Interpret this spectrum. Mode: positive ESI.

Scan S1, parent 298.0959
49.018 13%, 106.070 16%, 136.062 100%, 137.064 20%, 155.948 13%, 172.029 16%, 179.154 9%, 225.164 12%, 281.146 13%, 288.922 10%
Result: C11H16N5O3S+; most likely C11H15N5O3S as [M+H]+. No structure assigned. Eluted at 2.3 min.
Peak formulas, by exact mass: 136.062 = C5H6N5+

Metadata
Source given for the study: Porites
Acquired on: maXis
Method: maXis QTOF
Study: Coral Interface Metabolomics
Tags: Coral
Accession: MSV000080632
